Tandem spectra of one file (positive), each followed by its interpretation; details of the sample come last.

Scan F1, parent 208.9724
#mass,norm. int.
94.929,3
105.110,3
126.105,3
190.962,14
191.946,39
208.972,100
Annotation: Reads as inorganic or metal-containing ion. Estimated probability 0.80. RT = 64 s

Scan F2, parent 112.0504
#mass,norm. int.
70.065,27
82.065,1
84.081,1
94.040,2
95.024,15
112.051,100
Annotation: Ion C4H6N3O+, likely [M+H]+ of C4H5N3O; structure open. RT = 69 s

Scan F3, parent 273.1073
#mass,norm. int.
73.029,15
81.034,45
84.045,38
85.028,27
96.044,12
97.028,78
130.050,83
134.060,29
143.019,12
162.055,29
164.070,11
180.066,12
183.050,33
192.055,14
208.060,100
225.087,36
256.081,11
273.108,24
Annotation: Ion C11H17N2O6+, likely [M+H]+ of C11H16N2O6; structure open. Estimated probability 0.70. RT = 69 s.
Peaks: 73.029 = C3H5O2+; 81.034 = C5H5O+; 84.045 = C4H6NO+; 85.028 = C4H5O2+; 96.044 = C5H6NO+; 97.028 = C5H5O2+; 130.050 = C5H8NO3+; 134.060 = C8H8NO+; 162.055 = C9H8NO2+; 164.070 = C9H10NO2+; 180.066 = C9H10NO3+ (loss of C2H7NO3); 208.060 = C10H10NO4+ (loss of CH7NO2); 225.087 = C10H13N2O4+ (loss of CH4O2); 256.081 = C11H14NO6+ (loss of NH3); 273.108 = C11H17N2O6+ precursor

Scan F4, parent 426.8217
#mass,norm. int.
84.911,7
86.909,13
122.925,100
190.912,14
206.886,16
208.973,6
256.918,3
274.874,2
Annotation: Reads as inorganic or metal-containing ion. Estimated probability 0.80. RT = 63 s

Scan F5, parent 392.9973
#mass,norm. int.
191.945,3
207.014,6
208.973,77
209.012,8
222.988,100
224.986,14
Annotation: Reads as inorganic or metal-containing ion. Estimated probability 0.80. RT = 65 s

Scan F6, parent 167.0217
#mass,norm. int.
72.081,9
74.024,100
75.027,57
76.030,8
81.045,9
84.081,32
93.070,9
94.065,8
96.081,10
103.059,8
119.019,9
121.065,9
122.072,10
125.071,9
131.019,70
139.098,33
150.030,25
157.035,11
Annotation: Best ion formula, uncertain: C5H8KN2O2+. This ion alone may not settle the call. Much of the strong signal is not assigned to this ion. RT = 66 s

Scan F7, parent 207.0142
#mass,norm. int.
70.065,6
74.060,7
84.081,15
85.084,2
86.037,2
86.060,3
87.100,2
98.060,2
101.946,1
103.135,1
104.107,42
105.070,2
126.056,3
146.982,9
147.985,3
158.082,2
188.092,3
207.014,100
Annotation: Best ion formula, uncertain: C5H9KN2NaO3+. This ion alone may not settle the call. RT = 65 s

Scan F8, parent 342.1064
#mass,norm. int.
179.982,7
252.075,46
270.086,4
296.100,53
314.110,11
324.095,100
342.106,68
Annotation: Tentatively Nicotianamine, NC(CCNC(CCN1CCC1C(=O)O)C(=O)O)C(=O)O (C12H21N3O6, [M+K]+). This ion alone may not settle the call. Estimated probability 0.56. RT = 63 s.
Peaks: 252.075 = C9H15KN3O3+ (loss of C3H6O3); 296.100 = C11H19KN3O4+ (loss of CH2O2); 314.110 = C11H21KN3O5+ (loss of CO); 324.095 = C12H19KN3O5+ (loss of H2O); 342.106 = C12H21KN3O6+ precursor

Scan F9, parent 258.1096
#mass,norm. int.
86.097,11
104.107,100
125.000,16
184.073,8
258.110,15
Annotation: Ranked ion formulas (unconfirmed): C8H21NO6P+ (100% of fragment height); C10H21KNO4+ (100% of fragment height). If C8H21NO6P+: peaks explained: 184.073 C5H15NO4P+, 125.000 C2H6O4P+, 104.107 C5H14NO+, 86.097 C5H12N+. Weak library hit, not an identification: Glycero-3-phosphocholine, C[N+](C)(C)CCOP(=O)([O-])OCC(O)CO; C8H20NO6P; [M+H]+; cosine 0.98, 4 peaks. RT = 67 s

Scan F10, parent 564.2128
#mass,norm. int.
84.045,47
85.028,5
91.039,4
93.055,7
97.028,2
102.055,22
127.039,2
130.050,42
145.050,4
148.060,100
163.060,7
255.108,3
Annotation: Fragments with one fitting formula: 130.050 C5H8NO3+, 102.055 C4H8NO2+, 93.055 C3H9O3+, 84.045 C4H6NO+. Possible markers: 84.045 (glutamate or glutamine fragment). No formula scored well. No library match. RT = 69 s

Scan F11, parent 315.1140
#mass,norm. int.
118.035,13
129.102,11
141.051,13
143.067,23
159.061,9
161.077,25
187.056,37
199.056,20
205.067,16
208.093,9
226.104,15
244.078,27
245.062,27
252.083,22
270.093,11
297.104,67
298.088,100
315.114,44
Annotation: Losses from the precursor: NH3 to 298.088, H2O to 297.104, CH3NO to 270.093. Fragments with one fitting formula: 129.102 C6H13N2O+. No formula scored well. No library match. RT = 65 s

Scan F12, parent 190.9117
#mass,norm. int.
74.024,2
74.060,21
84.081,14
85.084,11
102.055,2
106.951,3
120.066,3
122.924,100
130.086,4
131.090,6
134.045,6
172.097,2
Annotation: Probably not a sample metabolite as such: salt cluster ion, C2H2O4NaK2+. Estimated probability 0.97. RT = 62 s

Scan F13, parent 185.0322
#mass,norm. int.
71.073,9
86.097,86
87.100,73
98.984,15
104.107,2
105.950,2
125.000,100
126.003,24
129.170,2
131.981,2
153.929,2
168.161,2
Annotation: Best ion formula, uncertain: C5H10KN2O3+. This ion alone may not settle the call. RT = 65 s

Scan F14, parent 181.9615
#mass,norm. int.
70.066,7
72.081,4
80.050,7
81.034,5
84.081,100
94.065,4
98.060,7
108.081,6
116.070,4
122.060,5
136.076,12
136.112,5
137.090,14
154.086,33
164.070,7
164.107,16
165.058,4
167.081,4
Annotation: Reads as inorganic or metal-containing ion. This scan alone may not settle the call. Estimated probability 0.78. RT = 64 s

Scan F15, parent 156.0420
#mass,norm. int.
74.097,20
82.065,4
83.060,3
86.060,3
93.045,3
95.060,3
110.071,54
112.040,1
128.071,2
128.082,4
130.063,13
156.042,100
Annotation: Best ion formula, uncertain: C5H11KNO2+. This ion alone may not settle the call. RT = 68 s

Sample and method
Organism or sample type: Solanum lycopersicum
MS platform: Q Exactive
Method: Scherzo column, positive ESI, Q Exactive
Extract: methanol-water (1:1)
Material: Seedling
Time: 48h
Title: Tomato Endophyte Positive Mode
Repository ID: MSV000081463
